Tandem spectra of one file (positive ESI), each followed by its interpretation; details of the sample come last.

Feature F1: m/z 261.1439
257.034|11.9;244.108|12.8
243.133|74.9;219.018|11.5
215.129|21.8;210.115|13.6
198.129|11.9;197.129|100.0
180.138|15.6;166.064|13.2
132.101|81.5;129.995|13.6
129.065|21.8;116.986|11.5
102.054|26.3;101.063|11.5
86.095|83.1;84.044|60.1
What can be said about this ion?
[M+H]+ of C11H20N2O5; a weak lead is Glu-Leu, CC(C)CC(NC(=O)C(N)CCC(=O)O)C(=O)O or something close to it. Likely class: Carboxylic acids and derivatives. It comes off at 0.6 min.
Fragment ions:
  m/z 84.044 C4H6NO+
  m/z 102.054 C4H8NO2+
  m/z 129.065 C5H9N2O2+
  m/z 132.101 C6H14NO2+
  m/z 197.129 C10H17N2O2+
  m/z 243.133 C11H19N2O4+
Chance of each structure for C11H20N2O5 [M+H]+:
  Glu-Leu, CC(C)CC(NC(=O)C(N)CCC(=O)O)C(=O)O: 0.51
  glutamylisoleucine, CCC(C)C(NC(=O)C(N)CCC(=O)O)C(=O)O: 0.06
  other: 0.43

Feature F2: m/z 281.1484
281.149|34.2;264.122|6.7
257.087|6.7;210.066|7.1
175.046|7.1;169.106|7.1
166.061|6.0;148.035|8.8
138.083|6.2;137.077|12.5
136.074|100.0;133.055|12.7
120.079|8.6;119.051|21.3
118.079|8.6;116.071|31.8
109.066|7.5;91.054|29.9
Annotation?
Best ion formula, uncertain: C14H21N2O4+. A better scan would help confirm this. It comes off at 0.6 min.

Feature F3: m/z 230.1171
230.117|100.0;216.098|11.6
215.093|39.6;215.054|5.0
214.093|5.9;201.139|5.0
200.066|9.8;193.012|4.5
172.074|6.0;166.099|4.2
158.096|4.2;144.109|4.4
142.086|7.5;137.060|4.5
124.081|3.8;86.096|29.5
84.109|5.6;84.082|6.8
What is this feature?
C14H16NO2+; most likely C14H15NO2 as [M+H]+. No structure assigned. It comes off at 0.7 min.

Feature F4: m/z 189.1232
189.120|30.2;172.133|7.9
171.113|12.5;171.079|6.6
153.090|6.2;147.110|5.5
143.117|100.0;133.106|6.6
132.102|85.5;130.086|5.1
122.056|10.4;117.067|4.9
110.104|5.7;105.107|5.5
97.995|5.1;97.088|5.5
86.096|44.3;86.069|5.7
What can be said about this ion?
[M+H]+ of C8H16N2O3; probably Gly-Leu, CC(C)CC(NC(=O)CN)C(=O)O or a near isomer. Likely class: Carboxylic acids and derivatives. It comes off at 0.6 min.
Fragment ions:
  m/z 86.096 C5H12N+
  m/z 130.086 C6H12NO2+
  m/z 132.102 C6H14NO2+
  m/z 143.117 C7H15N2O+
  m/z 171.113 C8H15N2O2+
Chance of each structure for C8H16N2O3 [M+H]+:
  Gly-Leu, CC(C)CC(NC(=O)CN)C(=O)O: 0.78
  Gly-Ile, CCC(C)C(NC(=O)CN)C(=O)O: 0.04
  other: 0.18

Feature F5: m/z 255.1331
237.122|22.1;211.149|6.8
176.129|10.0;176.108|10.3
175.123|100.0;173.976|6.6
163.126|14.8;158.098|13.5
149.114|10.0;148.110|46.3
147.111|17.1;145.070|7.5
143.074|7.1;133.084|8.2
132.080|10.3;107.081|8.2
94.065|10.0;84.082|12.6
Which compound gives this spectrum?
C12H19N2O4+; most likely C12H18N2O4 as [M+H]+. No structure assigned. A better scan would help confirm this. It comes off at 0.7 min.
Fragment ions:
  m/z 94.065 C6H8N+
  m/z 107.081 C3H11N2O2+
  m/z 132.080 C9H10N+
  m/z 175.123 C11H15N2+
  m/z 237.122 C12H17N2O3+
Chance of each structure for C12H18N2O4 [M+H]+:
  pyrraline, NC(CCCCn1c(C=O)ccc1CO)C(=O)O: 0.30
  CNC(CCCn1c(C=O)ccc1CO)C(=O)O (in silico): 0.03
  other: 0.67

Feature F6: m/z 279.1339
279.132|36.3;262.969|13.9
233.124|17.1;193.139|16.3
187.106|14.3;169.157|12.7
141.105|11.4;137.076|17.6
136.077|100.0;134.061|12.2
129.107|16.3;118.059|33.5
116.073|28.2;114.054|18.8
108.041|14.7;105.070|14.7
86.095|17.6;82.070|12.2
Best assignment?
The ion is C14H19N2O4+. A better scan would help confirm this. It comes off at 0.7 min.

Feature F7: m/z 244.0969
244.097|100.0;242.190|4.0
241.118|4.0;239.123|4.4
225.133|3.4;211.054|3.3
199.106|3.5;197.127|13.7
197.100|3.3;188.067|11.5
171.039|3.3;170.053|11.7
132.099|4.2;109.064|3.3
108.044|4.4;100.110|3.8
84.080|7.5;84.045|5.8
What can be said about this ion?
Best ion formula, uncertain: C14H14NO3+. A better scan would help confirm this. It comes off at 0.7 min.

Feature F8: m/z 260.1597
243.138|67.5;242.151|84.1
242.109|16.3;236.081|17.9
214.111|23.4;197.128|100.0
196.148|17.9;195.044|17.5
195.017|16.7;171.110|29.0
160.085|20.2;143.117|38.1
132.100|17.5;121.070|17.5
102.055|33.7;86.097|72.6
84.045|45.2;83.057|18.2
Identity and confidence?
C11H22N3O4+; most likely C11H21N3O4 as [M+H]+. No structure assigned. It comes off at 0.6 min.

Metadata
Sample origin: Homo sapiens
MS platform: maXis
Extract: methanol-water (1:1)
Method: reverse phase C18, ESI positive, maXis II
Clinical group: liver cirrhosis
Material: feces
Project: twin study
